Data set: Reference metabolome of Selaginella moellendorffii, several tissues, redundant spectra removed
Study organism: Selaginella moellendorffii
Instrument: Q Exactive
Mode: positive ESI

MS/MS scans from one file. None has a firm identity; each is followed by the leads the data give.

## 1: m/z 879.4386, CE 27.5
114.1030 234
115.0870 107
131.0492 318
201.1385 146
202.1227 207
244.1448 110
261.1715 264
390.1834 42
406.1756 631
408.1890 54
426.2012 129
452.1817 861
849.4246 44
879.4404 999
By mass alone: 115.0870 C5H11N2O+, 114.1030 C5H12N3+. No formula scored well. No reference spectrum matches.

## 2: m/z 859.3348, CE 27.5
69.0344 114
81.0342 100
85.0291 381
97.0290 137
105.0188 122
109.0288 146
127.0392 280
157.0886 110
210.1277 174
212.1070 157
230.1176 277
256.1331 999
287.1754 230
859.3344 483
By mass alone: 127.0392 C6H7O3+, 109.0288 C6H5O2+, 105.0188 C3H5O4+, 97.0290 C5H5O2+, 85.0291 C4H5O2+. No formula scored well. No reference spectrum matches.

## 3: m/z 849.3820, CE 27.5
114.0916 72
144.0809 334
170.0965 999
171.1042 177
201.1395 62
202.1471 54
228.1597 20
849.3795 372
By mass alone: 170.0965 C12H12N+, 144.0809 C10H10N+, 114.0916 C6H12NO+. No formula scored well. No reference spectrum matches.

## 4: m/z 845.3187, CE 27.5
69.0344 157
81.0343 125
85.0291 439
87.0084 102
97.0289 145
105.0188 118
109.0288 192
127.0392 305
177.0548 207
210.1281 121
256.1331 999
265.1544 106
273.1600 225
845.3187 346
By mass alone: 127.0392 C6H7O3+, 109.0288 C6H5O2+, 105.0188 C3H5O4+, 97.0289 C5H5O2+, 87.0084 C3H3O3+, 85.0291 C4H5O2+. No formula scored well. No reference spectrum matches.

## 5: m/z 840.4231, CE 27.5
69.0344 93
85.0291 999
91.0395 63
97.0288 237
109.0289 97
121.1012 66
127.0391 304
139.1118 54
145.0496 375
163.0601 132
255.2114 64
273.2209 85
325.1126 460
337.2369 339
Tentatively CC1(C(=O)O)CCCC2(C)C3CCC4(OC5OC(CO)C(O)C(OC6OC(CO)C(O)C(O)C6O)C5OC5OC(CO)C(O)C(O)C5O)CC3(CCC12)CC4(C)O or a related isomer (C38H62O19, [M+NH4]+). Class: Prenol lipids. Confidence 0.51.
Structure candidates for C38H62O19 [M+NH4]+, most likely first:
23% CC1(C(=O)O)CCCC2(C)C3CCC4(OC5OC(CO)C(O)C(OC6OC(CO)C(O)C(O)C6O)C5OC5OC(CO)C(O)C(O)C5O)CC3(CCC12)CC4(C)O
14% CC1(C(=O)OC2OC(CO)C(O)C(O)C2O)CCCC2(C)C3CCC4(OC5OC(CO)C(O)C(O)C5OC5OC(CO)C(O)C(O)C5O)CC3(CCC12)CC4(C)O
63% none of these
Annotated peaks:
337.2369: C20H33O4+
325.1126: C12H21O10+
273.2209: C19H29O+
255.2114: C19H27+
163.0601: C6H11O5+
145.0496: C6H9O4+
139.1118: C9H15O+
127.0391: C6H7O3+
121.1012: C9H13+
109.0289: C6H5O2+
97.0288: C5H5O2+
91.0395: C3H7O3+
85.0291: C4H5O2+
69.0344: C4H5O+

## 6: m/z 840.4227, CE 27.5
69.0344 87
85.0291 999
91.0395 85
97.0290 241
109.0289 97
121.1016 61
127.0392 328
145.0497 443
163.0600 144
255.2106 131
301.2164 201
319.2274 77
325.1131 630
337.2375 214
Tentatively CC1(C(=O)O)CCCC2(C)C3CCC4(OC5OC(CO)C(O)C(OC6OC(CO)C(O)C(O)C6O)C5OC5OC(CO)C(O)C(O)C5O)CC3(CCC12)CC4(C)O or a related isomer (C38H62O19, [M+NH4]+). Class: Prenol lipids. Confidence 0.51.
Structure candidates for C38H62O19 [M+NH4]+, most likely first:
23% CC1(C(=O)O)CCCC2(C)C3CCC4(OC5OC(CO)C(O)C(OC6OC(CO)C(O)C(O)C6O)C5OC5OC(CO)C(O)C(O)C5O)CC3(CCC12)CC4(C)O
14% CC1(C(=O)OC2OC(CO)C(O)C(O)C2O)CCCC2(C)C3CCC4(OC5OC(CO)C(O)C(O)C5OC5OC(CO)C(O)C(O)C5O)CC3(CCC12)CC4(C)O
63% none of these
Annotated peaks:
337.2375: C20H33O4+
325.1131: C12H21O10+
319.2274: C20H31O3+
301.2164: C20H29O2+
255.2106: C19H27+
163.0600: C6H11O5+
145.0497: C6H9O4+
127.0392: C6H7O3+
121.1016: C9H13+
109.0289: C6H5O2+
97.0290: C5H5O2+
91.0395: C3H7O3+
85.0291: C4H5O2+
69.0344: C4H5O+

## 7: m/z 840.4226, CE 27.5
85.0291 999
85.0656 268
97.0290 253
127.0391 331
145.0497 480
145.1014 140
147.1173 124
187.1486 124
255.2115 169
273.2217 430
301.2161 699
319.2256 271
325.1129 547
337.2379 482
Tentatively CC1(C(=O)O)CCCC2(C)C3CCC4(OC5OC(CO)C(O)C(OC6OC(CO)C(O)C(O)C6O)C5OC5OC(CO)C(O)C(O)C5O)CC3(CCC12)CC4(C)O or a related isomer (C38H62O19, [M+NH4]+). Class: Prenol lipids. Confidence 0.51.
Structure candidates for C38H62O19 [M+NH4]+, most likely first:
23% CC1(C(=O)O)CCCC2(C)C3CCC4(OC5OC(CO)C(O)C(OC6OC(CO)C(O)C(O)C6O)C5OC5OC(CO)C(O)C(O)C5O)CC3(CCC12)CC4(C)O
14% CC1(C(=O)OC2OC(CO)C(O)C(O)C2O)CCCC2(C)C3CCC4(OC5OC(CO)C(O)C(O)C5OC5OC(CO)C(O)C(O)C5O)CC3(CCC12)CC4(C)O
63% none of these
Annotated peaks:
337.2379: C20H33O4+
325.1129: C12H21O10+
301.2161: C20H29O2+
273.2217: C19H29O+
255.2115: C19H27+
187.1486: C14H19+
147.1173: C11H15+
145.1014: C11H13+
145.0497: C6H9O4+
127.0391: C6H7O3+
97.0290: C5H5O2+
85.0656: C5H9O+
85.0291: C4H5O2+

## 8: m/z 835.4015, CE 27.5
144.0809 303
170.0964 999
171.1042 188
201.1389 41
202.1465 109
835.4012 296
By mass alone: 170.0964 C12H12N+, 144.0809 C10H10N+. No formula scored well. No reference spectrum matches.

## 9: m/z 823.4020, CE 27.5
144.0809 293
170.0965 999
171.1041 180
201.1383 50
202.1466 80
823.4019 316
By mass alone: 170.0965 C12H12N+, 144.0809 C10H10N+. No formula scored well. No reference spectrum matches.

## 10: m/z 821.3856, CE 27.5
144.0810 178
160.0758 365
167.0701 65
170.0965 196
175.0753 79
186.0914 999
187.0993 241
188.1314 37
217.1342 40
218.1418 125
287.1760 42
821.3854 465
By mass alone: 170.0965 C12H12N+, 144.0810 C10H10N+. No formula scored well. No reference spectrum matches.

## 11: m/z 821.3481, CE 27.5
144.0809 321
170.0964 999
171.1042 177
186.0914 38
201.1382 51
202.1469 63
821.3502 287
By mass alone: 170.0964 C12H12N+, 144.0809 C10H10N+. No formula scored well. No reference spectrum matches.

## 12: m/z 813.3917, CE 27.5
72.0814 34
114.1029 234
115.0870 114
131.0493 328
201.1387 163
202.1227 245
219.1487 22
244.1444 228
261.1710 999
By mass alone: 115.0870 C5H11N2O+, 114.1029 C5H12N3+. No formula scored well. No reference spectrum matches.

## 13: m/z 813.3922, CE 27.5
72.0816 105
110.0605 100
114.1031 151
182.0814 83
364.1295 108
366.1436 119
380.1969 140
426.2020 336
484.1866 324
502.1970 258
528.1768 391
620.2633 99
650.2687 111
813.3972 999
By mass alone: 114.1031 C5H12N3+, 110.0605 C6H8NO+. No formula scored well. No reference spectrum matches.

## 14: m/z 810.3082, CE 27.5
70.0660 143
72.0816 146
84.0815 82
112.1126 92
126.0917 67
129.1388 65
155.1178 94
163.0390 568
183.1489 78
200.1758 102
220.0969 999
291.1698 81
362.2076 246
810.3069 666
By mass alone: 155.1178 C8H15N2O+, 129.1388 C7H17N2+, 126.0917 C7H12NO+, 112.1126 C7H14N+. No formula scored well. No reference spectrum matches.

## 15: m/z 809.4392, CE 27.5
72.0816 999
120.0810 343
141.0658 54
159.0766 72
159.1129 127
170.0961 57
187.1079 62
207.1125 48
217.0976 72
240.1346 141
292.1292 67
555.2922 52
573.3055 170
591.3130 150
By mass alone: 159.1129 C7H15N2O2+, 159.0766 C6H11N2O3+, 141.0658 C6H9N2O2+, 120.0810 C8H10N+. Often a marker: 120.0810 (phenylalanine immonium); isomers are possible. No formula scored well. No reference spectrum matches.

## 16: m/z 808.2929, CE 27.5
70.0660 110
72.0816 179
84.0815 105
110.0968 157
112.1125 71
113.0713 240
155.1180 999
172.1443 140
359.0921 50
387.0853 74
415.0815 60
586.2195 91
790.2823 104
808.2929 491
Precursor loses H2O to 790.2823. By mass alone: 172.1443 C8H18N3O+, 155.1180 C8H15N2O+, 113.0713 C5H9N2O+, 112.1125 C7H14N+, 110.0968 C7H12N+, 84.0815 C5H10N+. No formula scored well. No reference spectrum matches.

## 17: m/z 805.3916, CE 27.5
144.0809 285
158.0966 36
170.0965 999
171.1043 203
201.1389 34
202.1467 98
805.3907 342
By mass alone: 170.0965 C12H12N+, 144.0809 C10H10N+. No formula scored well. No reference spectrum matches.

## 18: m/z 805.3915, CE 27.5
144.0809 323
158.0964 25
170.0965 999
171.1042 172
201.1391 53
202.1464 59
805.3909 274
By mass alone: 170.0965 C12H12N+, 144.0809 C10H10N+. No formula scored well. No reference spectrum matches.

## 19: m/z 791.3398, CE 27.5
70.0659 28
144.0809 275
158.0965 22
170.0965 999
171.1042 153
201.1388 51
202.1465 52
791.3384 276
By mass alone: 170.0965 C12H12N+, 144.0809 C10H10N+. No formula scored well. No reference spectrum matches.

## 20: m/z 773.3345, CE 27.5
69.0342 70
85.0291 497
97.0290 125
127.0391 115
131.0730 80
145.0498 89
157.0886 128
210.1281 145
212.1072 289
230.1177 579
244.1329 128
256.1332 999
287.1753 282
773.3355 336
By mass alone: 145.0498 C6H9O4+, 127.0391 C6H7O3+, 97.0290 C5H5O2+, 85.0291 C4H5O2+. No formula scored well. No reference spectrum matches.

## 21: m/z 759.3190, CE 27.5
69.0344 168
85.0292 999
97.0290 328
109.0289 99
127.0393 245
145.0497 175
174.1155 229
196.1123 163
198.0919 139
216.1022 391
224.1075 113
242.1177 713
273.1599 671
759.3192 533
By mass alone: 145.0497 C6H9O4+, 127.0393 C6H7O3+, 109.0289 C6H5O2+, 97.0290 C5H5O2+. No formula scored well. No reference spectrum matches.

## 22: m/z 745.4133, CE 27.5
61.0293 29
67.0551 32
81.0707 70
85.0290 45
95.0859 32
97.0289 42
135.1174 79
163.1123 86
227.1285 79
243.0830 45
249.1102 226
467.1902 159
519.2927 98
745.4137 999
Ion formula probably C39H62NaO12+. Confidence 0.59.
Annotated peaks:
745.4137: precursor
519.2927: C27H44NaO8+
467.1902: C21H32NaO10+
249.1102: C12H18NaO4+
227.1285: C12H19O4+
163.1123: C11H15O+
135.1174: C10H15+
97.0289: C5H5O2+
95.0859: C7H11+
85.0290: C4H5O2+
81.0707: C6H9+
67.0551: C5H7+
61.0293: C2H5O2+

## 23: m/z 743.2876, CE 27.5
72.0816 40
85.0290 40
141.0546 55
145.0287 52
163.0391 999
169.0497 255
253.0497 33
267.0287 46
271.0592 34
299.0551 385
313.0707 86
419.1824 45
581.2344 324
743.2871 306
Precursor loses C6H10O5 to 581.2344. By mass alone: 141.0546 C7H9O3+. Formula candidates: C33H47N2O17+ (93% of fragment height). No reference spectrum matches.

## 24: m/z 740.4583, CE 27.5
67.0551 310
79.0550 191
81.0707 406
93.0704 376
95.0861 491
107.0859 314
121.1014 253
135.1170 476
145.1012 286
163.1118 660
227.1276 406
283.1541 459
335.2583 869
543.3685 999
Ion formula probably C39H66NO12+. Confidence 0.64.
Annotated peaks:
543.3685: C33H51O6+
335.2583: C21H35O3+
283.1541: C15H23O5+
227.1276: C12H19O4+
163.1118: C11H15O+
145.1012: C11H13+
135.1170: C10H15+
121.1014: C9H13+
107.0859: C8H11+
95.0861: C7H11+
93.0704: C7H9+
81.0707: C6H9+
79.0550: C6H7+
67.0551: C5H7+

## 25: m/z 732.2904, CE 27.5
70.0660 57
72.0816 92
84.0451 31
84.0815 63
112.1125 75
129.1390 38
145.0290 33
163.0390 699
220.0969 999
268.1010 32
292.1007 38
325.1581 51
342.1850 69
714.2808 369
Precursor loses H2O to 714.2808. By mass alone: 112.1125 C7H14N+, 84.0815 C5H10N+. No formula scored well. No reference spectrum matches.

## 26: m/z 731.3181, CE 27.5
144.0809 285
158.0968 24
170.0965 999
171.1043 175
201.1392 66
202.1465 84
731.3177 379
By mass alone: 170.0965 C12H12N+, 144.0809 C10H10N+. Formula candidates: C40H47N2O11+ (100% of fragment height). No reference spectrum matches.

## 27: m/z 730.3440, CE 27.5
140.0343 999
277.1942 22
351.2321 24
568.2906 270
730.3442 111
Precursor loses C6H10O5 to 568.2906. Formula candidates: C38H52NO13+ (93% of fragment height). Under C38H52NO13+: fragments: 568.2906 C32H42NO8+, 140.0343 C6H6NO3+. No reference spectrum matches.

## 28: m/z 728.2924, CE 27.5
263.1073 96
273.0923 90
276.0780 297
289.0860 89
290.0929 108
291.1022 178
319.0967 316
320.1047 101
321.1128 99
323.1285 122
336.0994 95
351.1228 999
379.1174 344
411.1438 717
Formula candidates: C37H46NO14+ (96% of fragment height). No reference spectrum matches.

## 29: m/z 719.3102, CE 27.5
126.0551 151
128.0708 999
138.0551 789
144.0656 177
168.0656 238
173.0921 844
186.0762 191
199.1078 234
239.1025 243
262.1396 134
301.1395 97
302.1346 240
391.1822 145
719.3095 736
Ion C29H47N6O15+, likely [M+H]+ of C29H46N6O15; structure open. Class: Carboxylic acids and derivatives. Confidence 0.83.
Structure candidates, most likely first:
6% CC(=O)NC1C(O)OC(CO)C(O)C1OC(C)C(=O)NC(C)C(=O)NC(CCC(=O)NC(CCCC(N)C(=O)O)C(=O)NC(C)C(=O)O)C(=O)O as [M+H-H2O]+
6% CC(=O)NC1C2OCC(O2)C(O)C1OC(C)C(=O)NC(C)C(=O)NC(CCC(=O)NC(CCCC(N)C(=O)O)C(=O)NC(C)C(=O)O)C(=O)O as [M+H]+ (in silico)
3% CC(=O)NC1C2OCC(O2)C(O)C1OC(C)C(=O)NC(C)C(=O)NC(CCC(=O)O)C(=O)NC(CCCC(N)C(=O)O)C(=O)NC(C)C(=O)O as [M+H]+
85% none of these
Annotated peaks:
719.3095: precursor
302.1346: C12H20N3O6+
301.1395: C13H21N2O6+
262.1396: C10H20N3O5+
239.1025: C11H15N2O4+
199.1078: C9H15N2O3+
186.0762: C8H12NO4+
173.0921: C7H13N2O3+
168.0656: C8H10NO3+
144.0656: C6H10NO3+
138.0551: C7H8NO2+
128.0708: C6H10NO2+
126.0551: C6H8NO2+
